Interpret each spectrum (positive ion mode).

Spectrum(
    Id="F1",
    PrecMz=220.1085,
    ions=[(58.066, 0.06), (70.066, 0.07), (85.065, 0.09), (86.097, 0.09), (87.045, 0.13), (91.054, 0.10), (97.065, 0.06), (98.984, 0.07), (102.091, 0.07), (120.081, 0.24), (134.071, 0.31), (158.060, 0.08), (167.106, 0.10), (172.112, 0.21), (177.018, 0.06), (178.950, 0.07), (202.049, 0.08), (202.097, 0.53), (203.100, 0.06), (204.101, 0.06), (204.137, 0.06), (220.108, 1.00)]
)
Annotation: Fragments with one fitting formula: 134.071 C7H8N3+, 120.081 C8H10N+, 102.091 C5H12NO+, 97.065 C6H9O+, 91.054 C7H7+, 87.045 C4H7O2+, 86.097 C5H12N+, 85.065 C5H9O+, 70.066 C4H8N+, 58.066 C3H8N+. Often a marker: 120.081 (phenylalanine immonium), 91.054 (benzyl or tropylium), 86.097 (leucine or isoleucine immonium); isomers are possible. RT 8.9 min.

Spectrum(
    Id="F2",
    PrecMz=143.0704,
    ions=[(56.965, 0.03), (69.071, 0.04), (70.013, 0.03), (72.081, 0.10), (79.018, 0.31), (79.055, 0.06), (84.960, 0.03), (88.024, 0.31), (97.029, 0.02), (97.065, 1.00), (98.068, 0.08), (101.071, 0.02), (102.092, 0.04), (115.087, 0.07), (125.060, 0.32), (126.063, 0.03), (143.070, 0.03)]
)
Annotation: Fragments with one fitting formula: 97.065 C6H9O+, 79.055 C6H7+. RT 8.9 min.

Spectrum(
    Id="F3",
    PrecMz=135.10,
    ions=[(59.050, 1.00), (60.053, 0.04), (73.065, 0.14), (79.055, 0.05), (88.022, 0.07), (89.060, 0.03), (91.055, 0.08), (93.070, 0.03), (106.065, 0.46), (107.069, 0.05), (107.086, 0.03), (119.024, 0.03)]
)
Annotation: Fragments with one fitting formula: 59.050 C3H7O+. RT 8.8 min.

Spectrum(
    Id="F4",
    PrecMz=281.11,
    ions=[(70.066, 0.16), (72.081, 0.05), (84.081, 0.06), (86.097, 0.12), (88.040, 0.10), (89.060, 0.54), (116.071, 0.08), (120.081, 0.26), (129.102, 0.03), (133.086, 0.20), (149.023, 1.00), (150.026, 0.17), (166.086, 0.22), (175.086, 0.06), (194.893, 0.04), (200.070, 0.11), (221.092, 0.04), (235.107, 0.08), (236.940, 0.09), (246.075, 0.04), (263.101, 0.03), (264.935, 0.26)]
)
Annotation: Fragments with one fitting formula: 120.081 C8H10N+, 116.071 C5H10NO2+, 89.060 C4H9O2+, 88.040 C3H6NO2+, 86.097 C5H12N+, 84.081 C5H10N+, 72.081 C4H10N+, 70.066 C4H8N+. Often a marker: 120.081 (phenylalanine immonium), 89.060 (polyethylene glycol unit), 70.066 (proline immonium); isomers are possible. RT 8.7 min.

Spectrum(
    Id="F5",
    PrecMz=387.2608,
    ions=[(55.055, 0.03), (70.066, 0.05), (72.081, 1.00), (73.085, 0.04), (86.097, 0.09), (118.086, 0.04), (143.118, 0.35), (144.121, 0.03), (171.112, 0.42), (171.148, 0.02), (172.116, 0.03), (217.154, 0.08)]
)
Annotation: Fragments with one fitting formula: 86.097 C5H12N+, 72.081 C4H10N+, 70.066 C4H8N+. RT 8.8 min.

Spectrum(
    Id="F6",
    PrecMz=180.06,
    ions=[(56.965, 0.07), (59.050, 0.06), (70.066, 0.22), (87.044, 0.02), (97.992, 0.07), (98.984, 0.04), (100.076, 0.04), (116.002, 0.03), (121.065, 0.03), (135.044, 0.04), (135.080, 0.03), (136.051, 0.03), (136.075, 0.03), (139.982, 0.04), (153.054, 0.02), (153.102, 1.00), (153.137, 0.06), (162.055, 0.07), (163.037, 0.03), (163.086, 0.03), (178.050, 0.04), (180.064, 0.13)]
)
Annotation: Not annotated. RT 8.8 min.

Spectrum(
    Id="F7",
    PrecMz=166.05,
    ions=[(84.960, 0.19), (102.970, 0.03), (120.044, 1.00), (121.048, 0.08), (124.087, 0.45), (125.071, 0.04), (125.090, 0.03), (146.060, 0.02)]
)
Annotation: Unassigned. RT 8.9 min.

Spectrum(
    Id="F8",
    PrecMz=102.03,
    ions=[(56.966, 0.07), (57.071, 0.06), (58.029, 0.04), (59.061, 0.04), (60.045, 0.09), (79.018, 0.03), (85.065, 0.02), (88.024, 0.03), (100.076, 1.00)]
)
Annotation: No confident match or formula. RT 8.9 min.

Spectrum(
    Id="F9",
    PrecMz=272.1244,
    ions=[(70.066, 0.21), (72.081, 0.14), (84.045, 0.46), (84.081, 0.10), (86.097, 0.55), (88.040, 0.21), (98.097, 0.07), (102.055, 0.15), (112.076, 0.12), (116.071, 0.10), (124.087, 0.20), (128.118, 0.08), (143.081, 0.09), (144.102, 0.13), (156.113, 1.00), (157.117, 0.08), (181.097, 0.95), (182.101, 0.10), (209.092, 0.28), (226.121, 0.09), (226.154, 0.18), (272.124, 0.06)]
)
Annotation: Fragments with one fitting formula: 156.113 C7H14N3O+, 143.081 C6H11N2O2+, 128.118 C6H14N3+, 124.087 C6H10N3+, 116.071 C5H10NO2+, 112.076 C6H10NO+, 102.055 C4H8NO2+, 98.097 C6H12N+, 88.040 C3H6NO2+, 86.097 C5H12N+, 84.081 C5H10N+, 84.045 C4H6NO+, 72.081 C4H10N+, 70.066 C4H8N+. Often a marker: 86.097 (leucine or isoleucine immonium), 84.045 (glutamate or glutamine fragment), 70.066 (proline immonium); isomers are possible. RT 8.9 min.

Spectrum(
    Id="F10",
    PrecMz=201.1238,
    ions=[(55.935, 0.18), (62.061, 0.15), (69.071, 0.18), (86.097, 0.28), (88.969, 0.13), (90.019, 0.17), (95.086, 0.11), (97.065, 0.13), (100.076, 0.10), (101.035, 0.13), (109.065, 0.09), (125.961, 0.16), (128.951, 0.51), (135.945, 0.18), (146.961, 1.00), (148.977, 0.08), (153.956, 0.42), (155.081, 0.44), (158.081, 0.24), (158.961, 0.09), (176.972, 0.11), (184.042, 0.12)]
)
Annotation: Fragments with one fitting formula: 109.065 C7H9O+, 101.035 C3H5N2O2+, 100.076 C5H10NO+, 97.065 C6H9O+, 95.086 C7H11+, 86.097 C5H12N+, 69.071 C5H9+, 62.061 C2H8NO+. Often a marker: 86.097 (leucine or isoleucine immonium); isomers are possible. RT 8.8 min.

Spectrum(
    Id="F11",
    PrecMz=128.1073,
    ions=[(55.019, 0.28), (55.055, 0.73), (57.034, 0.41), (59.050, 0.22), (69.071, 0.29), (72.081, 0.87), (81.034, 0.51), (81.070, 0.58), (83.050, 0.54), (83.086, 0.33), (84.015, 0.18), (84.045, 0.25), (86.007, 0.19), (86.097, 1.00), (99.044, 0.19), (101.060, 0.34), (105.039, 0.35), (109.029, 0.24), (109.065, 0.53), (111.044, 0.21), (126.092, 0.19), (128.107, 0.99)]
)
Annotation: Fragments with one fitting formula: 126.092 C7H12NO+, 86.097 C5H12N+, 84.045 C4H6NO+, 83.086 C6H11+, 83.050 C5H7O+, 81.070 C6H9+, 72.081 C4H10N+, 69.071 C5H9+, 59.050 C3H7O+, 57.034 C3H5O+, 55.055 C4H7+, 55.019 C3H3O+. Often a marker: 86.097 (leucine or isoleucine immonium), 84.045 (glutamate or glutamine fragment); isomers are possible. RT 8.7 min.

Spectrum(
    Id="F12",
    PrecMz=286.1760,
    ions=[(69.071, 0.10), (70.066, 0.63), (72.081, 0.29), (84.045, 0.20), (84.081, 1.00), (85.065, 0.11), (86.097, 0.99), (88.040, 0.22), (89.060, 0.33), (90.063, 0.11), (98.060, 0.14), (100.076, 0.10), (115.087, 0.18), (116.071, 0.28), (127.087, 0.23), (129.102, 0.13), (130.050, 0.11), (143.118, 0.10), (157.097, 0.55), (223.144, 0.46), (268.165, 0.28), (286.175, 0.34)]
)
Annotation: Fragments with one fitting formula: 130.050 C5H8NO3+, 116.071 C5H10NO2+, 115.087 C5H11N2O+, 100.076 C5H10NO+, 98.060 C5H8NO+, 89.060 C4H9O2+, 88.040 C3H6NO2+, 86.097 C5H12N+, 85.065 C5H9O+, 84.081 C5H10N+, 84.045 C4H6NO+, 72.081 C4H10N+, 70.066 C4H8N+, 69.071 C5H9+. Often a marker: 89.060 (polyethylene glycol unit), 86.097 (leucine or isoleucine immonium), 84.081 (lysine or pipecolate immonium); isomers are possible. RT 8.7 min.

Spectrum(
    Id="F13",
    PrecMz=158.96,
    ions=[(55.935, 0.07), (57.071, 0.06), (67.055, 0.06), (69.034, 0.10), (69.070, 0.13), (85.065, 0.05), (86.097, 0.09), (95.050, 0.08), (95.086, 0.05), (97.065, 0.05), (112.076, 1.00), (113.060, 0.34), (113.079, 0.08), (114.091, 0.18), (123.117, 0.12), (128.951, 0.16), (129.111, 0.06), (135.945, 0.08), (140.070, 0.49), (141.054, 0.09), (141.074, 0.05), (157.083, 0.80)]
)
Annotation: Not annotated. RT 8.8 min.

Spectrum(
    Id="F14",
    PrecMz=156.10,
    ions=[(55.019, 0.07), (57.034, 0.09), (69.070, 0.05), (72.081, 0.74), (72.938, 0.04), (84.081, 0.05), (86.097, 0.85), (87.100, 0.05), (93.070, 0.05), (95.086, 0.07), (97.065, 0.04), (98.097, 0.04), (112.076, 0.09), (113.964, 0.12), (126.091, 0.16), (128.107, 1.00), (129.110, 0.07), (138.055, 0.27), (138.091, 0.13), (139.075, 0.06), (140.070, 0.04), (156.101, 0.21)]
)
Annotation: Fragments with one fitting formula: 112.076 C6H10NO+, 86.097 C5H12N+, 72.081 C4H10N+. Often a marker: 86.097 (leucine or isoleucine immonium); isomers are possible. RT 8.8 min.

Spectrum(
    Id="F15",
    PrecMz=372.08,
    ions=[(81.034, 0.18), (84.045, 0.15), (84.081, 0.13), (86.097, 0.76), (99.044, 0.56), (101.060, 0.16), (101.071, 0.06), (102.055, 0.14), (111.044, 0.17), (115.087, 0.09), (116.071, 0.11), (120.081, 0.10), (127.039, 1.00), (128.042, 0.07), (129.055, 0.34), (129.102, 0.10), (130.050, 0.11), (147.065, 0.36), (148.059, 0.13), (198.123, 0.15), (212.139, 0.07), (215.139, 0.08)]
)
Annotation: Fragments with one fitting formula: 130.050 C5H8NO3+, 120.081 C8H10N+, 116.071 C5H10NO2+, 115.087 C5H11N2O+, 111.044 C6H7O2+, 102.055 C4H8NO2+, 101.071 C4H9N2O+, 101.060 C5H9O2+, 99.044 C5H7O2+, 86.097 C5H12N+, 84.081 C5H10N+, 84.045 C4H6NO+, 81.034 C5H5O+. Often a marker: 86.097 (leucine or isoleucine immonium); isomers are possible. RT 8.8 min.

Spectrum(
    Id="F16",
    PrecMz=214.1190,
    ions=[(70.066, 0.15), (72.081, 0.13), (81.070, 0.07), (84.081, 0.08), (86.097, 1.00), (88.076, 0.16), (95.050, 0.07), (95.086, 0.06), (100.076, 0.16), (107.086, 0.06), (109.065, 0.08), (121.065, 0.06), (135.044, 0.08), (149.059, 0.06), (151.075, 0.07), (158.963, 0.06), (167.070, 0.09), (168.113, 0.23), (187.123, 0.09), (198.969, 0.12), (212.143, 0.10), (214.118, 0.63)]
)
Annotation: Fragments with one fitting formula: 168.113 C8H14N3O+, 121.065 C8H9O+, 109.065 C7H9O+, 107.086 C8H11+, 100.076 C5H10NO+, 95.086 C7H11+, 95.050 C6H7O+, 88.076 C4H10NO+, 86.097 C5H12N+, 84.081 C5H10N+, 81.070 C6H9+, 72.081 C4H10N+, 70.066 C4H8N+. Often a marker: 86.097 (leucine or isoleucine immonium); isomers are possible. RT 8.8 min.

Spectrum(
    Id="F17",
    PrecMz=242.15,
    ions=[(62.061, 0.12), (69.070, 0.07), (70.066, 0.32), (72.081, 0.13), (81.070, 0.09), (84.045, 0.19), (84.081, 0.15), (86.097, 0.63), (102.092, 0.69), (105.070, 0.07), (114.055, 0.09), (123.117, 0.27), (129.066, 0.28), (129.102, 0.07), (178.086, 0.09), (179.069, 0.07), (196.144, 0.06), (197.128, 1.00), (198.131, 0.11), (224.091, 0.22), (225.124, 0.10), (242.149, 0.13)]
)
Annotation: Fragments with one fitting formula: 129.066 C5H9N2O2+, 123.117 C9H15+, 114.055 C5H8NO2+, 105.070 C8H9+, 102.092 C5H12NO+, 86.097 C5H12N+, 84.081 C5H10N+, 84.045 C4H6NO+, 81.070 C6H9+, 72.081 C4H10N+, 70.066 C4H8N+, 69.070 C5H9+, 62.061 C2H8NO+. Often a marker: 86.097 (leucine or isoleucine immonium), 84.045 (glutamate or glutamine fragment), 70.066 (proline immonium); isomers are possible. RT 8.8 min.

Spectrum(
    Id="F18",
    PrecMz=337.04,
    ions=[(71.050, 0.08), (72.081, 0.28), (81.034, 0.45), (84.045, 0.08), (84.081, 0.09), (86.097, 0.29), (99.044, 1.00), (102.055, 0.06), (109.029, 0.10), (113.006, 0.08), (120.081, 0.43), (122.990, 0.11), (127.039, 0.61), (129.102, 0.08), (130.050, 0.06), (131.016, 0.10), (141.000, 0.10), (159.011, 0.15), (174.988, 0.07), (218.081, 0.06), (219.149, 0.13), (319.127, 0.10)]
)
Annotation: Fragments with one fitting formula: 130.050 C5H8NO3+, 120.081 C8H10N+, 109.029 C6H5O2+, 102.055 C4H8NO2+, 99.044 C5H7O2+, 86.097 C5H12N+, 84.081 C5H10N+, 84.045 C4H6NO+, 81.034 C5H5O+, 72.081 C4H10N+, 71.050 C4H7O+. Often a marker: 120.081 (phenylalanine immonium), 86.097 (leucine or isoleucine immonium); isomers are possible. RT 8.7 min.

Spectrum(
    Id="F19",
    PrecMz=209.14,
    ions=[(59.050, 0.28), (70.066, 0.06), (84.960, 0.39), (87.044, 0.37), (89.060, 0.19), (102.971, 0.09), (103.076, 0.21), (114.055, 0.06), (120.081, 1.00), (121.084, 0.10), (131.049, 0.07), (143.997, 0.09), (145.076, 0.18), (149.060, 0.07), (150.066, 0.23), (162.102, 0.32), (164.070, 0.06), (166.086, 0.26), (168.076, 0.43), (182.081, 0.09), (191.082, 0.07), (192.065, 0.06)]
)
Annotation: Fragments with one fitting formula: 162.102 C9H12N3+, 120.081 C8H10N+, 103.076 C5H11O2+, 89.060 C4H9O2+, 70.066 C4H8N+, 59.050 C3H7O+. Often a marker: 120.081 (phenylalanine immonium), 89.060 (polyethylene glycol unit); isomers are possible. RT 8.9 min.

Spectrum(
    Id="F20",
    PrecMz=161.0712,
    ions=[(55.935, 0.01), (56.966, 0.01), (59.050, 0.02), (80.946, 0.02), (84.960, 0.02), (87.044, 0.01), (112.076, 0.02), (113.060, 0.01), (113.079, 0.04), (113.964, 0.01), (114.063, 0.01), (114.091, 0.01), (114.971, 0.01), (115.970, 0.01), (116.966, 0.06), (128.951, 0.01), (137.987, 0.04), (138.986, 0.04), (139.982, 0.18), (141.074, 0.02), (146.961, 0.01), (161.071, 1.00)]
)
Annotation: Unassigned. RT 8.8 min.

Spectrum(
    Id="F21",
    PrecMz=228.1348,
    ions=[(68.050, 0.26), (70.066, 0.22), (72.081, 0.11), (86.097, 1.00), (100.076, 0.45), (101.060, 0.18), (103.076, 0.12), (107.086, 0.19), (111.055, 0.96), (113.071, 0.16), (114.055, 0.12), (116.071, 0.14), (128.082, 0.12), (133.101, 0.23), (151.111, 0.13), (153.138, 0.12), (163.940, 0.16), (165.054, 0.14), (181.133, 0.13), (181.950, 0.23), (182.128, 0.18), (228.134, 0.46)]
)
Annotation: Fragments with one fitting formula: 153.138 C9H17N2+, 133.101 C10H13+, 128.082 C5H10N3O+, 116.071 C5H10NO2+, 114.055 C5H8NO2+, 113.071 C5H9N2O+, 111.055 C5H7N2O+, 107.086 C8H11+, 103.076 C5H11O2+, 101.060 C5H9O2+, 100.076 C5H10NO+, 86.097 C5H12N+, 72.081 C4H10N+, 70.066 C4H8N+, 68.050 C4H6N+. Often a marker: 86.097 (leucine or isoleucine immonium), 70.066 (proline immonium); isomers are possible. RT 8.8 min.

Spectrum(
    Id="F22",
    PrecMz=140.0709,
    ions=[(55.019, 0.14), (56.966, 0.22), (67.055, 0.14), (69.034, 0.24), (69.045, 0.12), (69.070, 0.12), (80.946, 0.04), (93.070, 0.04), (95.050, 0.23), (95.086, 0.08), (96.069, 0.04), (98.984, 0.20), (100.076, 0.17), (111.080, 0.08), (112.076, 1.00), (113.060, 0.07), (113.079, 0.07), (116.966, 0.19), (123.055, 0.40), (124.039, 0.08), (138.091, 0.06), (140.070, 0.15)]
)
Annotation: Fragments with one fitting formula: 113.060 C6H9O2+, 112.076 C6H10NO+, 100.076 C5H10NO+, 95.050 C6H7O+, 69.070 C5H9+, 69.045 C3H5N2+, 69.034 C4H5O+, 67.055 C5H7+. RT 8.8 min.

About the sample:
Organism: Nostoc punctiforme
Mass spectrometer: Q Exactive
Preparation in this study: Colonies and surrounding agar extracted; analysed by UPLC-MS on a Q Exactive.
Medium: BG110 agar (no nitrogen)
Strain: ATCC 29133 (PCC 73102)
Genotype: wild type
Extract: colony and surrounding agar
Study: Nostoc punctiforme ATCC 29133
